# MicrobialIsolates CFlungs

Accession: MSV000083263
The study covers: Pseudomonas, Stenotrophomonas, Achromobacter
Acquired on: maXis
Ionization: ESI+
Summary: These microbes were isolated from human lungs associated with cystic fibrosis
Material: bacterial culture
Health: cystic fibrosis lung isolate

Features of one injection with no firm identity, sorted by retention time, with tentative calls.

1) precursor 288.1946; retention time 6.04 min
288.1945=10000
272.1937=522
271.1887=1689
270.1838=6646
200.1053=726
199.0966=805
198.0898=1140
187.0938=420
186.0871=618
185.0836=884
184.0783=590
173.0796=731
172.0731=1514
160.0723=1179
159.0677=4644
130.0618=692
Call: Mass differences fit H2O to 270.1838. Candidate ion formulas, none certain: C18H26NO2+, score 0.91. Top candidate: [M+H]+ of C18H25NO2. If C18H26NO2+: peaks explained: 270.1838 C18H24NO+, 200.1053 C13H14NO+. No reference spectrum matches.

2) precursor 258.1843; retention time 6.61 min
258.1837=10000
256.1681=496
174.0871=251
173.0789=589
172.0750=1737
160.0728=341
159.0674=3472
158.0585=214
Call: C17H24NO+; most likely C17H23NO as [M+H]+. No structure assigned.
Fragment ions: 158.0585 = C10H8NO+; 172.0750 = C11H10NO+ (C6H14 lost); 258.1837 = C17H24NO+ (precursor)
Ranked candidates for C17H23NO [M+H]+: 0.31 2-n-octyl-4-hydroxyquinoline, CCCCCCCCc1cc(=O)c2ccccc2[nH]1; 0.04 2-(5-methylheptyl)-1H-quinolin-4-one, CCC(C)CCCCc1cc(=O)c2ccccc2[nH]1; 0.65 something else

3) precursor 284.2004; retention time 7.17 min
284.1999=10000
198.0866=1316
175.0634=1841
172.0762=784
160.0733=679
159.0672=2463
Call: C19H26NO+; most likely C19H25NO as [M+H]+. No structure assigned.

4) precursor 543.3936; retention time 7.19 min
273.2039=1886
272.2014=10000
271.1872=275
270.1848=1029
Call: Best ion formula, uncertain: C36H51N2O2+.
Fragment ions: 270.1848 = C18H24NO+; 272.2014 = C18H26NO+

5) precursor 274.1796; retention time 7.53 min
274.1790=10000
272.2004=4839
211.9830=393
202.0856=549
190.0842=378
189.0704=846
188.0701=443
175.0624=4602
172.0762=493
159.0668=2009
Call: C17H24NO2+; most likely C17H23NO2 as [M+H]+. No structure assigned. Likely class: Quinolines and derivatives.
Fragment ions: 172.0762 = C11H10NO+; 188.0701 = C11H10NO2+ (C6H14 lost); 190.0842 = C11H12NO2+ (C6H12 lost); 202.0856 = C12H12NO2+ (C5H12 lost); 274.1790 = C17H24NO2+ (precursor)
Ranked candidates for C17H23NO2 [M+H]+: 0.11 1-hydroxy-2-octylquinolin-4-one, CCCCCCCCc1cc(=O)c2ccccc2n1O; 0.11 3-hydroxy-2-octyl-1H-quinolin-4-one, CCCCCCCCc1nc2ccccc2c(O)c1O (in silico); 0.07 2-heptyl-1-methoxy-4(1H)-quinolinone, CCCCCCCc1cc(=O)c2ccccc2n1OC; 0.03 CCCCCCCc1[nH]c2ccccc2c(=O)c1OC (in silico); 0.68 something else

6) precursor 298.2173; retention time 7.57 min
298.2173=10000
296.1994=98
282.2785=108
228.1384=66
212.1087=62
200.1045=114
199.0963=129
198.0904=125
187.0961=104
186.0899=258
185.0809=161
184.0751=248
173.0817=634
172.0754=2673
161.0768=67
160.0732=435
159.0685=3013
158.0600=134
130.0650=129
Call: [M+H]+ of C20H27NO; a weak lead is CCCCCCCCC=CCc1cc(=O)c2ccccc2[nH]1 or something close to it.
Fragment ions: 130.0650 = C9H8N+; 158.0600 = C10H8NO+; 172.0754 = C11H10NO+; 184.0751 = C12H10NO+; 186.0899 = C12H12NO+; 198.0904 = C13H12NO+; 298.2173 = C20H28NO+ (precursor)
Ranked candidates for C20H27NO [M+H]+: 0.53 CCCCCCCCC=CCc1cc(=O)c2ccccc2[nH]1; 0.06 2-[(E)-dec-1-enyl]-1-methylquinolin-4-one, CCCCCCCCC=Cc1cc(=O)c2ccccc2n1C; 0.04 2-octyl-1-prop-1-enylquinolin-4-one, CC=Cn1c(CCCCCCCC)cc(=O)c2ccccc21; 0.37 something else

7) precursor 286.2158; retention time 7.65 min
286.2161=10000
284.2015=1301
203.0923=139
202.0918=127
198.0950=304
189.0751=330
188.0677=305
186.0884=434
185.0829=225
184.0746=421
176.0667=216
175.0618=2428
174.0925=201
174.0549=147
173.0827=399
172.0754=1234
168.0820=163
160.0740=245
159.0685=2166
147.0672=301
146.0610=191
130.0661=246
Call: Composition C19H28NO+; not identified further.

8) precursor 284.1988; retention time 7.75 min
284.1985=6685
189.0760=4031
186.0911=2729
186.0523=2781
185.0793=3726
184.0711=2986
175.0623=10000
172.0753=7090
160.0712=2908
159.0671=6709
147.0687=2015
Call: Composition C19H26NO+; not identified further. A better scan would help confirm this.
